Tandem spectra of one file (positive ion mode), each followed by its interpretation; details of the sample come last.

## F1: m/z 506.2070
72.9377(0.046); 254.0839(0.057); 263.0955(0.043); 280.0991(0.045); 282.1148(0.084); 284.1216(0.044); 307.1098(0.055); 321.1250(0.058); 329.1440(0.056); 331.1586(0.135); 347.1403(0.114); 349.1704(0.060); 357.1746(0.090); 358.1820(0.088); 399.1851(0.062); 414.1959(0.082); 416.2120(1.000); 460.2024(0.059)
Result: Unknown. RT 806 s.

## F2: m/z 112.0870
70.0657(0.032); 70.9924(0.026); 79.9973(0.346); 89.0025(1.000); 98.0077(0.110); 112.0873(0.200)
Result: Ion formula C5H10N3+; adduct and structure open. This scan alone may not settle the call. Some main peaks are unassigned, so the spectrum may be mixed. RT 836 s.

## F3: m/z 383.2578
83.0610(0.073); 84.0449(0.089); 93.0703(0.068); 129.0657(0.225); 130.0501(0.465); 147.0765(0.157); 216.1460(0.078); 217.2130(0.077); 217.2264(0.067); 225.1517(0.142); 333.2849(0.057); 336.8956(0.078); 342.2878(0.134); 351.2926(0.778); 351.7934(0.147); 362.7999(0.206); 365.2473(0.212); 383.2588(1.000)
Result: Low-mass fragments fit 147.0765 C5H11N2O3+, 130.0501 C5H8NO3+, 129.0657 C5H9N2O2+, 93.0703 C7H9+, 84.0449 C4H6NO+, 83.0610 C4H7N2+. RT 838 s.

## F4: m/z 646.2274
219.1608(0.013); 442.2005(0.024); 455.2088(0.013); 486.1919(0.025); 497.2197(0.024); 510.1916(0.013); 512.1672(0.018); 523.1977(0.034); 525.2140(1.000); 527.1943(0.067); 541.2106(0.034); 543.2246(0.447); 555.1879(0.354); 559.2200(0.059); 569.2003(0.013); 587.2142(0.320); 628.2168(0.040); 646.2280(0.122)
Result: Formula candidates: C33H37NNaO11+ (score 0.11, explains 96%). RT 815 s.

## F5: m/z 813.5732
81.0705(0.055) [C6H9+]; 83.0610(0.136) [C4H7N2+]; 84.0450(0.258) [C4H6NO+]; 95.0862(0.037); 101.0714(0.108) [C4H9N2O+]; 102.0554(0.058) [C4H8NO2+]; 121.1013(0.051) [C9H13+]; 129.0661(0.611) [C5H9N2O2+]; 130.0501(1.000) [C5H8NO3+]; 135.1170(0.038); 147.0765(0.565) [C5H11N2O3+]; 184.0740(0.039); 216.8322(0.033); 216.8425(0.036); 243.2106(0.057) [C18H27+]; 261.2211(0.179) [C16H27N3+•]; 390.2639(0.078); 407.2900(0.210)
Result: Probably FA 18:3 amide of glutamine, C23H38N2O4, as [2M+H]+. Another ion of the same compound would help confirm this. RT 805 s.

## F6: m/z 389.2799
67.0549(0.111) [C5H7+]; 81.0704(0.184) [C6H9+]; 83.0610(0.855) [C4H7N2+]; 84.0450(1.000) [C4H6NO+]; 93.0702(0.080) [C7H9+]; 95.0860(0.153) [C7H11+]; 101.0713(0.368) [C4H9N2O+]; 107.0861(0.092) [C8H11+]; 109.1015(0.140) [C8H13+]; 121.1014(0.149) [C9H13+]; 129.0661(0.315) [C5H9N2O2+]; 130.0500(0.333) [C5H8NO3+]; 135.1169(0.108) [C10H15+]; 149.1325(0.118) [C11H17+]; 243.2103(0.148); 261.2213(0.445) [C18H29O+ loss of C5H8N2O2]; 278.2477(0.138) [C18H32NO+ loss of C5H5NO2]; 344.2584(0.102) [C22H34NO2+ loss of CH3NO]
Result: A weak lead: FA 18:3 amide of glutamine, C23H38N2O4, [M+H-H2O]+. RT 806 s.

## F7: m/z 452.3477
67.0548(0.049) [C5H7+]; 83.0609(0.124) [C4H7N2+]; 84.0448(0.187) [C4H6NO+]; 101.0714(0.084) [C4H9N2O+]; 121.1014(0.081) [C9H13+]; 129.0661(0.653) [C5H9N2O2+]; 130.0501(1.000) [C5H8NO3+]; 135.1165(0.044) [C10H15+]; 147.0764(0.680) [C5H11N2O3+]; 195.1231(0.044); 206.0923(0.040) [C10H12N3O2+]; 237.8432(0.043); 261.2213(0.147) [C18H29O+ loss of C7H17N3O3]; 308.2854(0.044); 347.0642(0.042); 353.8702(0.056); 390.2622(0.079); 407.2899(0.091)
Result: C25H46N3O4+; most likely C25H42N2O4 as [M+NH4]+. No structure assigned. RT 806 s.

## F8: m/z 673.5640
57.0341(0.032); 67.0550(0.069) [C5H7+]; 69.0705(0.053) [C5H9+]; 79.0548(0.043) [C6H7+]; 81.0705(0.046) [C6H9+]; 83.0861(0.059) [C6H11+]; 93.0705(0.064) [C7H9+]; 97.1016(0.039); 121.1012(0.056) [C9H13+]; 126.0316(0.029); 135.1171(0.034); 208.2059(0.282) [C14H26N+]; 236.2373(0.373) [C16H30N+]; 336.3258(0.193); 364.3569(0.125); 530.5297(0.834) [C36H68NO+ loss of C2H10NO4P]; 548.5402(1.000) [C36H70NO2+ loss of C2H8NO3P]; 655.5526(0.029)
Result: C38H78N2O5P+; most likely C38H77N2O5P as [M+H]+. No structure assigned. RT 788 s.
Candidates for C38H77N2O5P [M+H]+, with the chance of each: 15% CCCCCCCCCCCC=CC(O)C(COP(=O)(O)CCN)NC(=O)CCCCCCCCCCCCCCCCCCC (in silico) | 3% CCCCCCCCCC=CC(O)C(COP(=O)(O)CCN)NC(=O)CCCCCCCCCCCCCCCCCCCCC (in silico) | 82% something else

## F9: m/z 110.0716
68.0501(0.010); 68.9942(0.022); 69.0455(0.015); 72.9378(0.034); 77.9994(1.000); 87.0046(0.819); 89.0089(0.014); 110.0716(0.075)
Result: Ion formula probably C5H8N3+. The call may need more than this one scan. Some main peaks are unassigned, so the spectrum may be mixed. RT 797 s.

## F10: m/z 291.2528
57.0706(0.356) [C4H9+]; 64.8849(0.057); 71.0862(0.394) [C5H11+]; 81.0704(0.062) [C6H9+]; 85.1017(0.327) [C6H13+]; 89.0603(1.000); 109.1016(0.073) [C8H13+ loss of C8H22O4]; 133.0863(0.168); 134.1020(0.056); 143.9420(0.054); 151.0965(0.297) [C6H15O4+ loss of C10H20]; 172.8425(0.065); 173.0769(0.067); 183.2127(0.063); 183.2213(0.057)
Result: Tentatively 2-[2-(2-decoxyethoxy)ethoxy]ethanol, CCCCCCCCCCOCCOCCOCCO or a related isomer (C16H34O4, [M+H]+). Likely class: Organooxygen compounds. RT 812 s.
Candidates for C16H34O4 [M+H]+, with the chance of each: 42% 2-[2-(2-decoxyethoxy)ethoxy]ethanol, CCCCCCCCCCOCCOCCOCCO | 58% something else

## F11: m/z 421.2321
88.0980(0.010); 96.0656(0.010); 136.9385(0.012); 146.9818(0.253) [C2H5NaO4P+]; 184.0728(0.012); 203.0443(0.055) [C6H13NaO4P+]; 216.8044(0.022); 221.0550(0.088) [C6H15NaO5P+]; 233.1057(0.012); 271.7890(0.011); 286.1610(0.012); 321.1436(0.279); 378.7661(0.011); 421.2324(1.000) [C18H39NaO7P+ precursor]
Result: C18H39NaO7P+; most likely C18H39O7P as [M+Na]+. No structure assigned. Likely class: Organic phosphoric acids and derivatives. RT 801 s.
Candidates for C18H39O7P [M+Na]+, with the chance of each: 17% Tri(butoxyethyl)phosphate, CCCCOCCOP(=O)(OCCOCCCC)OCCOCCCC | 83% something else

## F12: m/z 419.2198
67.0549(0.143) [C5H7+]; 81.0705(0.210) [C6H9+]; 93.0704(0.104) [C7H9+]; 95.0860(0.122) [C7H11+]; 130.0501(0.238); 147.0766(0.210); 156.9907(0.112); 159.0064(0.108) [C7H4NaO3+]; 177.0160(0.148) [C7H6NaO4+]; 241.0479(0.172) [C12H10NaO4+ loss of C13H22]; 242.0559(0.196) [C12H11NaO4+•]; 255.0634(0.248) [C13H12NaO4+ loss of C12H20]; 256.0717(0.125) [C13H13NaO4+•]; 267.0638(0.109) [C14H12NaO4+ loss of C11H20]; 269.0794(0.205) [C14H14NaO4+ loss of C11H18]; 295.0957(0.106) [C16H16NaO4+ loss of C9H16]; 327.2357(0.133); 419.2205(1.000) [C25H32NaO4+ precursor]
Result: Ion formula probably C25H32NaO4+. Another ion of the same compound would help confirm this. RT 807 s.

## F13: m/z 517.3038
67.0549(0.089) [C5H7+]; 81.0706(0.104) [C6H9+]; 85.0766(0.777) [C4H9N2+]; 86.0605(0.058) [C4H8NO+]; 93.0704(0.082) [C7H9+]; 95.0863(0.085) [C7H11+]; 103.0871(0.485) [C4H11N2O+]; 107.0858(0.053) [C8H11+]; 109.1015(0.056) [C8H13+]; 119.0858(0.049) [C9H11+]; 125.0000(0.169) [C2H6O4P+]; 166.0264(0.098) [C4H9NO4P+]; 183.0531(1.000) [C4H12N2O4P+]; 257.0888(0.046); 335.2580(0.580) [C21H35O3+ loss of C4H11N2O4P]; 441.2397(0.064); 499.2931(0.192) [C25H44N2O6P+ loss of H2O]; 517.3042(0.480) [C25H46N2O7P+ precursor]
Result: Ion formula probably C25H46N2O7P+. Likely class: Glycerophospholipids. RT 816 s.

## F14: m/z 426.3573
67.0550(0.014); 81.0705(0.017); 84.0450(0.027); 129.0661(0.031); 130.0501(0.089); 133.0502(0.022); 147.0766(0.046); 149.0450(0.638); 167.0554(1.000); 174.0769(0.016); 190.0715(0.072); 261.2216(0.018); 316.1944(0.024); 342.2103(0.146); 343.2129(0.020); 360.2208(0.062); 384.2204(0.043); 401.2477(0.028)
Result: Reads as siloxane background ion. RT 803 s.

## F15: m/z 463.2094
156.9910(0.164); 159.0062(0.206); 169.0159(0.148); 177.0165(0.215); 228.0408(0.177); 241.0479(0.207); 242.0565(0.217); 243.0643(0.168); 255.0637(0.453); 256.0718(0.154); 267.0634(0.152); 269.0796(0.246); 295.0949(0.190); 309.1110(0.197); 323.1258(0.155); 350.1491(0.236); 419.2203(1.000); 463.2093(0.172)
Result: Ion formula probably C28H31O6+. The call may need more than this one scan. RT 804 s.

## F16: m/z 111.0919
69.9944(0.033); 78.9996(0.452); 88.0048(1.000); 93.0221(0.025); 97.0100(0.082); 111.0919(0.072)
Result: Ion formula probably C6H11N2+. The call may need more than this one scan. Some main peaks are unassigned, so the spectrum may be mixed. RT 802 s.

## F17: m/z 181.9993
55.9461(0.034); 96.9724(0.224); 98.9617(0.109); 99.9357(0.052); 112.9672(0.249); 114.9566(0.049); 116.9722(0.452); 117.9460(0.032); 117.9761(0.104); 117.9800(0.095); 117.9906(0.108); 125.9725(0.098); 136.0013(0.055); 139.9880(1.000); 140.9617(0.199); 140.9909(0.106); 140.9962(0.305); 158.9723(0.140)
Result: Reads as inorganic or metal-containing ion. RT 828 s.

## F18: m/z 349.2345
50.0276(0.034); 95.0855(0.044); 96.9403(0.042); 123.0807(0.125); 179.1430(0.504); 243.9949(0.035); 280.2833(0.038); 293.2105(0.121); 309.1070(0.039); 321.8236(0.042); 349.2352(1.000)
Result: Low-mass fragments fit 123.0807 C8H11O+, 95.0855 C7H11+. Formula candidates: C19H34NaO4+ (score 0.12, explains 58%). RT 803 s.

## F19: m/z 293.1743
57.0706(0.286) [C4H9+]; 107.0861(0.134) [C8H11+ loss of C9H14O4]; 149.0236(0.203) [C8H5O3+ loss of C9H20O]; 149.0963(0.430) [C10H13O+ loss of C7H12O3]; 161.1326(0.104) [C12H17+ loss of C5H8O4]; 189.1275(0.118) [C13H17O+ loss of C4H8O3]; 191.1069(0.161) [C12H15O2+ loss of C5H10O2]; 199.1478(0.089) [C15H19+ loss of C2H6O4]; 201.1637(0.384) [C15H21+ loss of C2H4O4]; 215.1434(0.121) [C15H19O+ loss of C2H6O3]; 219.1019(0.151) [C13H15O3+ loss of C4H10O]; 228.9449(0.097); 229.1587(0.914) [C16H21O+ loss of CH2O2 + H2O]; 247.1692(0.776) [C16H23O2+ loss of CH2O2]; 249.1857(0.103) [C16H25O2+ loss of CO2]; 257.1537(0.343) [C17H21O2+ loss of 2 H2O]; 275.1640(0.967); 293.1745(1.000) [C17H25O4+ precursor]
Result: C17H25O4+; most likely C17H24O4 as [M+H]+. No structure assigned. RT 797 s.

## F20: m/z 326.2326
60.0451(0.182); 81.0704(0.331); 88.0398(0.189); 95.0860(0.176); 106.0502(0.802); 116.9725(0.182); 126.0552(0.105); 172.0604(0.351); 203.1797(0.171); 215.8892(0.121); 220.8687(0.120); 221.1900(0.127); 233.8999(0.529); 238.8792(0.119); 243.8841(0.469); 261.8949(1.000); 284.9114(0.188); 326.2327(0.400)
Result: C18H32NO4+; most likely C18H31NO4 as [M+H]+. No structure assigned. RT 800 s.

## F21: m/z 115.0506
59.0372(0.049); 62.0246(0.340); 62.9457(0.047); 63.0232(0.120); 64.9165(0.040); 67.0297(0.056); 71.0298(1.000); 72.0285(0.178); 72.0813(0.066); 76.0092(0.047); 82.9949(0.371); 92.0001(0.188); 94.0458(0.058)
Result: Low-mass fragments fit 67.0297 C3H3N2+, 63.0232 C5H3+. RT 798 s.

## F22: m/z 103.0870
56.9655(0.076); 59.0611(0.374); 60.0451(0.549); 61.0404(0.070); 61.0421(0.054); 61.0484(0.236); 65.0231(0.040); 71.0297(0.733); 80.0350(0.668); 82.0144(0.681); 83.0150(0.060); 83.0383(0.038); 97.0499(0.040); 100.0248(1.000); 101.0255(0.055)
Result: Low-mass fragments fit 60.0451 C2H6NO+, 59.0611 C2H7N2+. RT 801 s.

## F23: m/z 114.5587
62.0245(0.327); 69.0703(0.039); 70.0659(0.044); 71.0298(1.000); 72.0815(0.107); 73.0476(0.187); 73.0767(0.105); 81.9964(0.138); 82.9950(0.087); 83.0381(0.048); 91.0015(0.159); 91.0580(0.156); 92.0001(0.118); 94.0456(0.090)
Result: Not annotated. RT 838 s.

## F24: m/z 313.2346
57.0341(0.008) [C3H5O+]; 57.0706(0.052) [C4H9+]; 67.0548(0.013) [C5H7+]; 71.0861(0.031) [C5H11+]; 81.0703(0.015) [C6H9+]; 83.0860(0.015) [C6H11+]; 85.1017(0.027) [C6H13+]; 91.0547(0.101) [C7H7+]; 95.0861(0.020) [C7H11+]; 97.1018(0.007) [C7H13+]; 109.1015(0.013) [C8H13+]; 123.1170(0.008) [C9H15+ loss of C7H19NaO4]; 125.1138(0.006); 149.0234(0.045); 218.2245(0.007); 239.2370(0.008) [C16H31O+ loss of H3NaO3]; 257.2481(0.010); 313.2349(1.000) [C16H34NaO4+ precursor]
Result: Tentatively 2-[2-(2-decoxyethoxy)ethoxy]ethanol, CCCCCCCCCCOCCOCCOCCO or a related isomer (C16H34O4, [M+Na]+). Likely class: Organooxygen compounds. Another ion of the same compound would help confirm this. RT 810 s.

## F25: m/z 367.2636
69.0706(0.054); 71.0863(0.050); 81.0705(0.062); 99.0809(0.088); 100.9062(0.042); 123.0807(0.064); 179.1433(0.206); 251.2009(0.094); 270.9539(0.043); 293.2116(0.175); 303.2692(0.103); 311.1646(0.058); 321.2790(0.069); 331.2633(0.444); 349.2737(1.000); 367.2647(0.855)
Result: Low-mass fragments fit 123.0807 C8H11O+, 99.0809 C6H11O+, 81.0705 C6H9+, 71.0863 C5H11+, 69.0706 C5H9+. RT 836 s.

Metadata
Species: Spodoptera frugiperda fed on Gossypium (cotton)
Instrument: Q Exactive
Preparation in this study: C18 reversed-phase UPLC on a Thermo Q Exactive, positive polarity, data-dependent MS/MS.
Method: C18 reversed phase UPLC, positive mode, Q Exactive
Material: larval midgut content
Dataset: Massive Cotton pos gutcontent faeces
